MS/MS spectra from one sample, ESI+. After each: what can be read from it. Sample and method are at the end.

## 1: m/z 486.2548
84.081:220[C5H10N+] 102.055:58[C4H8NO2+] 111.964:34 114.055:47[C5H8NO2+] 129.102:999[C6H13N2O+] 130.086:116[C6H12NO2+] 147.113:341[C6H15N2O2+] 167.118:52[C9H15N2O+] 183.113:62[C9H15N2O2+] 200.063:38 213.123:251[C10H17N2O3+] 240.134:279[C11H18N3O3+] 244.166:62[C11H22N3O3+] 258.145:118[C11H20N3O4+] 276.155:310[C11H22N3O5+] 300.236:41 323.023:35 371.193:40[C16H27N4O6+ (loss of C5H9NO2)] 414.662:36 423.226:58 435.952:42 486.254:747[C21H36N5O8+ precursor]
Interpretation: Tentative composition C21H36N5O8+. RT 7.4 min.

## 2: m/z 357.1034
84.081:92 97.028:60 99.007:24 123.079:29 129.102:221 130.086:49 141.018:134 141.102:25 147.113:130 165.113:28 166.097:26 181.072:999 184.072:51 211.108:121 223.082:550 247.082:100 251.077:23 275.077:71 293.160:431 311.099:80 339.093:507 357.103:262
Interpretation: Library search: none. Ranked ion formulas (unconfirmed): C13H17N4O8+ (91% of fragment height). The first would be C13H16N4O8 as [M+H]+. Assuming C13H17N4O8+: fragment formulas: 339.093 C13H15N4O7+, 311.099 C12H15N4O6+, 275.077 C12H11N4O4+, 247.082 C11H11N4O3+, 223.082 C9H11N4O3+, 211.108 C10H15N2O3+, 184.072 C7H10N3O3+, 181.072 C7H9N4O2+, 141.018 C6H5O4+, 130.086 C6H12NO2+, 129.102 C6H13N2O+, 97.028 C5H5O2+, 84.081 C5H10N+. Mass differences fit H2O to 339.093, C6H8O6 to 181.072. RT 7.4 min.

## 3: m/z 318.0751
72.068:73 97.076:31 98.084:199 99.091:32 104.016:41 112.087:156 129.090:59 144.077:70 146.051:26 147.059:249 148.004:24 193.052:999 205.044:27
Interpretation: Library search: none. Ranked ion formulas (unconfirmed): C11H16N3O6S+ (97% of fragment height). The first would be C11H15N3O6S as [M+H]+. Assuming C11H16N3O6S+: fragment formulas: 147.059 C5H11N2OS+, 144.077 C5H10N3O2+, 112.087 C5H10N3+, 104.016 C3H6NOS+. RT 7.4 min.

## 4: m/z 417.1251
70.065:415[C4H8N+] 92.082:39 126.037:104[C6H8NS+] 152.070:48[C8H10NO2+] 154.031:40[C7H8NOS+] 167.081:45[C8H11N2O2+] 199.054:53 217.064:72 219.080:110 264.135:124[C13H18N3O3+ (loss of C3H7NO2S2)] 275.052:41[C10H15N2O3S2+ (loss of C6H10N2O2)] 292.079:62[C10H18N3O3S2+ (loss of C6H7NO2)] 296.106:273[C13H18N3O3S+ (loss of C3H7NO2S)] 303.046:42[C11H15N2O4S2+ (loss of C5H10N2O)] 316.132:105[C13H22N3O4S+ (loss of C3H3NOS)] 320.073:111[C11H18N3O4S2+ (loss of C5H7NO)] 371.122:49 372.104:852[C15H22N3O4S2+ (loss of CH3NO)] 389.133:51[C15H25N4O4S2+ (loss of CO)] 399.117:52[C16H23N4O4S2+ (loss of H2O)] 400.100:318[C16H22N3O5S2+ (loss of NH3)] 417.126:999[C16H25N4O5S2+ precursor]
Interpretation: Ion C16H25N4O5S2+, likely [M+H]+ of C16H24N4O5S2; structure open. RT 7.5 min.
Ranked candidates for C16H24N4O5S2 [M+H]+: NC1CSSCC(C(=O)O)NC(=O)C2CCCN2C(=O)C2CCCN2C1=O (in silico) (12%); not listed (88%)

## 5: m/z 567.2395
70.065:173[C4H8N+] 116.071:999[C5H10NO2+] 169.061:49[C7H9N2O3+] 173.092:70[C7H13N2O3+] 266.113:50[C12H16N3O4+] 284.124:521[C12H18N3O5+] 284.156:21
Interpretation: Ion C24H35N6O10+, likely [2M+H]+ of C12H17N3O5; structure open. Another ion of the same compound would help confirm this. RT 7.5 min.

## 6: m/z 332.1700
53.924:9 60.081:101[C3H10N+] 83.049:19[C5H7O+] 84.867:11 85.028:284[C4H5O2+] 103.039:33[C4H7O3+] 107.049:81[C7H7O+] 111.044:17[C6H7O2+] 115.940:10 116.070:25[C5H10NO2+] 125.059:13[C7H9O2+] 129.054:24[C6H9O3+] 135.044:72[C8H7O2+ (loss of C7H19NO5)] 144.102:17[C7H14NO2+ (loss of C8H12O5)] 145.049:30[C6H9O4+ (loss of C9H17NO3)] 153.055:43[C8H9O3+ (loss of C7H17NO4)] 171.065:105[C8H11O4+ (loss of C7H15NO3)] 209.081:15 215.011:13 255.086:131[C12H15O6+ (loss of C3H11NO)] 314.167:14 332.170:999[C15H26NO7+ precursor]
Interpretation: Probably CAR 8:2;O3, C15H25NO7, as [M+H]+. RT 7.5 min.

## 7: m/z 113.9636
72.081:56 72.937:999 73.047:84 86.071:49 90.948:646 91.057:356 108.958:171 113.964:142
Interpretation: Likely iron adduct ion: FeC2H4NO+. RT 7.5 min.

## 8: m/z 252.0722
136.062:137[C5H6N5+ (loss of C4H4O4)] 148.061:6 162.077:179[C7H8N5+ (loss of C2H2O4)] 188.057:44[C8H6N5O+ (loss of CH2O2 + H2O)] 192.052:109[C7H6N5O2+ (loss of C2H4O2)] 206.067:128[C8H8N5O2+ (loss of CH2O2)] 234.062:126[C9H8N5O3+ (loss of H2O)] 252.073:999[C9H10N5O4+ precursor]
Interpretation: [M+H]+ of C9H9N5O4; best candidate, uncertain: 2-(9H-purin-6-ylamino)butanedioic acid, O=C(O)CC(Nc1ncnc2[nH]cnc12)C(=O)O. RT 7.5 min.
Ranked candidates for C9H9N5O4 [M+H]+: 2-(9H-purin-6-ylamino)butanedioic acid, O=C(O)CC(Nc1ncnc2[nH]cnc12)C(=O)O (53%); not listed (47%)

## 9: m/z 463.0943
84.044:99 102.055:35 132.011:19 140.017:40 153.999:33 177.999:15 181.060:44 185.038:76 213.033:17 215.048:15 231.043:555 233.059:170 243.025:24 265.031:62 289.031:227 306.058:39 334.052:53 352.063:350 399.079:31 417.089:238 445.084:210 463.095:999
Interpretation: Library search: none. Ranked ion formulas (unconfirmed): C16H23N4O8S2+ (100% of fragment height). Mass differences fit H2O to 445.084, CH2O2 to 417.089. Small ions: 102.055 C4H8NO2+, 84.044 C4H6NO+. Often a marker: 84.044 (glutamate or glutamine fragment); isomers are possible. RT 7.5 min.

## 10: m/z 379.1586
92.080:7 123.053:32[C4H8N2NaO+] 151.048:65[C5H8N2NaO2+] 152.032:87[C5H7NNaO3+] 169.058:231[C5H10N2NaO3+] 203.054:38 205.095:21[C9H14N2NaO2+ (loss of C6H10N2O4)] 232.106:17[C10H15N3NaO2+ (loss of C5H9NO4)] 233.090:24[C10H14N2NaO3+ (loss of C5H10N2O3)] 251.100:43[C10H16N2NaO4+ (loss of C5H8N2O2)] 334.137:101[C14H21N3NaO5+ (loss of CH3NO)] 335.157:7 336.140:11 353.167:13 362.132:138[C15H21N3NaO6+ (loss of NH3)] 379.158:999[C15H24N4NaO6+ precursor]
Interpretation: Tentative composition C15H24N4NaO6+. RT 7.5 min.

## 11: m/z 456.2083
70.065:108[C4H8N+] 84.044:221[C4H6NO+] 101.071:940[C4H9N2O+] 116.071:841[C5H10NO2+] 129.066:150[C5H9N2O2+] 185.092:60[C8H13N2O3+] 186.087:48[C7H12N3O3+] 195.076:302[C9H11N2O3+] 212.103:148[C9H14N3O3+] 213.087:124[C9H13N2O4+] 226.119:104[C10H16N3O3+] 227.102:420[C10H15N2O4+] 280.092:60[C12H14N3O5+ (loss of C7H16N2O3)] 295.139:56 297.119:401[C12H17N4O5+ (loss of C7H13NO3)] 317.114:42[C16H17N2O5+ (loss of C3H13N3O3)] 323.096:41 323.135:999[C14H19N4O5+ (loss of C5H11NO3)] 341.145:191[C14H21N4O6+ (loss of C5H9NO2)] 349.149:52 420.121:86 421.105:80
Interpretation: Ion C19H30N5O8+, likely [M+H]+ of C19H29N5O8; structure open. RT 7.5 min.
Ranked candidates for C19H29N5O8 [M+H]+: CC(O)C(NC(=O)C1CCC(=O)N1)C(=O)NC(CCC(N)=O)C(=O)N1CCCC1C(=O)O (in silico) (20%); not listed (80%)

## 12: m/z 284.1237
70.065:299[C4H8N+] 84.044:59[C4H6NO+] 113.071:21 116.071:999[C5H10NO2+ (loss of C7H8N2O3)] 141.066:66[C6H9N2O2+ (loss of C6H9NO3)] 169.061:97[C7H9N2O3+ (loss of C5H9NO2)] 173.092:173[C7H13N2O3+ (loss of C5H5NO2)] 195.076:99[C9H11N2O3+ (loss of C3H7NO2)] 225.110:20 255.052:23 266.111:23 267.050:26 284.124:57[C12H18N3O5+ precursor]
Interpretation: Tentatively O=C1CCC(C(=O)NCC(=O)N2CCCC2C(=O)O)N1 or a related isomer (C12H17N3O5, [M+H]+). RT 7.5 min.
Ranked candidates for C12H17N3O5 [M+H]+: O=C1CCC(C(=O)NCC(=O)N2CCCC2C(=O)O)N1 (62%); Cyclopetide 2, O=C(O)CCC1N=C(O)C2CCCN2C(=O)CN=C1O (5%); not listed (33%)

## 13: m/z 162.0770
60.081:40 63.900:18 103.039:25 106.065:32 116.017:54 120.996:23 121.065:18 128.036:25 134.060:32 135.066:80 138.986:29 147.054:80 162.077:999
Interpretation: Ion C7H8N5+, likely [M+H]+ of C7H7N5; structure open. RT 7.6 min.

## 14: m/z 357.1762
72.081:44[C4H10N+] 84.044:96[C4H6NO+] 101.071:116[C4H9N2O+] 102.055:66[C4H8NO2+] 130.050:472[C5H8NO3+] 147.076:999[C5H11N2O3+] 181.072:433[C7H9N4O2+ (loss of C8H16O4)] 183.113:304[C9H15N2O2+ (loss of C6H10N2O4)] 211.108:59[C10H15N2O3+ (loss of C5H10N2O3)] 223.083:40[C9H11N4O3+ (loss of C6H14O3)] 247.083:45 339.093:24
Interpretation: Ion C15H25N4O6+, likely [M+H]+ of C15H24N4O6; structure open. RT 7.6 min.
Ranked candidates: CC(C)C(NC(=O)C1CCC(=O)N1)C(=O)NC(CCC(N)=O)C(=O)O as [M+H]+ (in silico) (15%); Glu-Val-Gln, CC(C)C(NC(=O)C(N)CCC(=O)O)C(=O)NC(CCC(N)=O)C(=O)O as [M+H-H2O]+ (8%); not listed (77%)

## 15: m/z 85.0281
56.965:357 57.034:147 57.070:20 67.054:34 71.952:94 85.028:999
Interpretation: Ion C4H5O2+, likely [M+H]+ of C4H4O2; structure open. RT 7.6 min.

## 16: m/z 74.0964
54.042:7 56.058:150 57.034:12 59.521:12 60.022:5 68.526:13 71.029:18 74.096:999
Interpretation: Ion formula C4H12N+; adduct and structure open. RT 7.6 min.

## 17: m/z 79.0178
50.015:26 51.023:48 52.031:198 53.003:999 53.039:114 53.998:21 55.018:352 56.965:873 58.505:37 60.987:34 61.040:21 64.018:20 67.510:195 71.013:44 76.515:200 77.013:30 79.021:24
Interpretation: Ion formula C5H3O+; adduct and structure open. May be an in-source fragment. RT 7.6 min.

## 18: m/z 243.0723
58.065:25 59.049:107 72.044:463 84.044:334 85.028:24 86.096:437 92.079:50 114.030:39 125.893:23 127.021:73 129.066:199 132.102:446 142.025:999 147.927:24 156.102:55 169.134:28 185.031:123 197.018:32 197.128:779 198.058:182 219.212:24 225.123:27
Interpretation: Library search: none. Formula: undetermined. Small ions: 129.066 C5H9N2O2+, 86.096 C5H12N+, 84.044 C4H6NO+, 72.044 C3H6NO+. Often a marker: 86.096 (leucine or isoleucine immonium), 84.044 (glutamate or glutamine fragment); isomers are possible. RT 7.6 min.

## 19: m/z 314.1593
60.081:74[C3H10N+] 85.028:116[C4H5O2+] 125.060:17[C7H9O2+ (loss of C8H15NO4)] 135.044:60[C8H7O2+ (loss of C7H17NO4)] 144.102:32[C7H14NO2+ (loss of C8H10O4)] 153.055:119[C8H9O3+ (loss of C7H15NO3)] 171.065:406[C8H11O4+ (loss of C7H13NO2)] 189.075:13 231.123:9 255.086:120[C12H15O6+ (loss of C3H9N)] 314.159:999[C15H24NO6+ precursor]
Interpretation: A weak lead: CAR 8:3;O2, C15H23NO6, [M+H]+. RT 7.6 min.

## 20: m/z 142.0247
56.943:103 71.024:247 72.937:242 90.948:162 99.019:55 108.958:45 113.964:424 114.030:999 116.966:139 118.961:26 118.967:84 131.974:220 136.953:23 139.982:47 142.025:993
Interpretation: Reads as inorganic or metal-containing ion. RT 7.7 min.

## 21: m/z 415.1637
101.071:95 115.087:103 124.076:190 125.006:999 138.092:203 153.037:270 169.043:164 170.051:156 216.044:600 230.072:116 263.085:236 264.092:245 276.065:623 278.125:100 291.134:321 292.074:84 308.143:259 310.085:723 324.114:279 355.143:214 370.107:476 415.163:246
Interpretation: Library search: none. Ranked ion formulas (unconfirmed): C17H27N4O6S+ (100% of fragment height). Mass differences fit C2H7N to 370.107, C2H4O2 to 355.143. Small ions: 138.092 C8H12NO+, 124.076 C7H10NO+, 115.087 C5H11N2O+, 101.071 C4H9N2O+. RT 7.7 min.

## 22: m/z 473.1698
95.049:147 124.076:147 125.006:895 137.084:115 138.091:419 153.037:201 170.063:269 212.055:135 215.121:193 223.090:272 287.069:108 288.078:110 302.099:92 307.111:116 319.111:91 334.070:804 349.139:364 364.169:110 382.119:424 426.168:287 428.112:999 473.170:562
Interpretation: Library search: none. Ranked ion formulas (unconfirmed): C19H29N4O8S+ (100% of fragment height). Mass differences fit C2H7N to 428.112. Small ions: 138.091 C8H12NO+, 124.076 C7H10NO+, 95.049 C6H7O+. RT 7.7 min.

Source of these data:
Organism: Homo sapiens
Preparation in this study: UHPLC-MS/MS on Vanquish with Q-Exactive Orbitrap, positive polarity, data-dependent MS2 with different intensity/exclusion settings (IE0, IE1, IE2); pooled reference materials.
Material: meconium
Method: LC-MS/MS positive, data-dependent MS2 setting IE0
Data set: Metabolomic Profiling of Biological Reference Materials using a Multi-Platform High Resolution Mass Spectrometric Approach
Tags: Metabolomics, Biofluid
